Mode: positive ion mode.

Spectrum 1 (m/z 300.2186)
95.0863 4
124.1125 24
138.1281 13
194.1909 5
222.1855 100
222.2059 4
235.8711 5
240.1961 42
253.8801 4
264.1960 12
Small ions: 138.1281 C9H16N+, 124.1125 C8H14N+. No confident formula. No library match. Retention 59.1 min.

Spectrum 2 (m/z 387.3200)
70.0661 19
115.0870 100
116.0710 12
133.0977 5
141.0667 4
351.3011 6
Small ions: 133.0977 C5H13N2O2+, 116.0710 C5H10NO2+, 115.0870 C5H11N2O+, 70.0661 C4H8N+. Possible markers: 70.0661 (proline immonium). Formula candidates: C17H39N8O2+ 0.43. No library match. Retention 59.3 min.

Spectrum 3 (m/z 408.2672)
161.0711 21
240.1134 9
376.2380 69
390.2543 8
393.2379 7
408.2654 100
C25H34N3O2+; most likely C25H33N3O2 as [M+H]+. No structure assigned. Retention 59.3 min.

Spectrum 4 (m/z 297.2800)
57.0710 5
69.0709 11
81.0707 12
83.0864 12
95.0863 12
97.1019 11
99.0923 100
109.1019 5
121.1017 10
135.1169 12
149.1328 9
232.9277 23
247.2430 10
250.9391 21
Best ion formula, uncertain: C19H37O2+. The call may need more than this one scan. Much of the strong signal is not assigned to this ion. Retention 60.1 min.

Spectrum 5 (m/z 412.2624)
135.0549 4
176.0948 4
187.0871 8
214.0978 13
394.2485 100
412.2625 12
Ion formula C24H34N3O3+; adduct and structure open. This scan alone may not settle the call. Retention 60.7 min.

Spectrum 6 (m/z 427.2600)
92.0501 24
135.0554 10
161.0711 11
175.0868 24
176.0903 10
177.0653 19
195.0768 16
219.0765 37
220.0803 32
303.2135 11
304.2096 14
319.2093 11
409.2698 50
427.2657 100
Small ions: 92.0501 C6H6N+. No confident formula. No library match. Retention 60.8 min.

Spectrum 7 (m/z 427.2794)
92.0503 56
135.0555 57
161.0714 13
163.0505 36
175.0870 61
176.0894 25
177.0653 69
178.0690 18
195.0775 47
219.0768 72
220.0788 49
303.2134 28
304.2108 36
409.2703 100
Neutral losses: H2O to 409.2703. Small ions: 92.0503 C6H6N+. No confident formula. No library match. Retention 60.8 min.

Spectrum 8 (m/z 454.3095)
64.8972 5
72.8773 5
108.0045 5
175.0877 13 C10H11N2O+
175.8039 5
260.2014 8 C17H26NO+
298.0210 5
390.2531 27
392.2323 8
407.2578 46 C25H33N3O2+•
422.2816 100 C26H36N3O2+
454.3060 7 C27H40N3O3+ precursor
Best ion formula, uncertain: C27H40N3O3+. Confidence 0.77. Retention 60.9 min.

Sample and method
Organism or sample type: Streptomyces coelicolor
Mass spectrometer: Diones UltiMate 3000
Preparation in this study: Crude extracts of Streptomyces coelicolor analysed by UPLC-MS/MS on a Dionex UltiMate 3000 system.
Data set: Streptomyces data August 2019
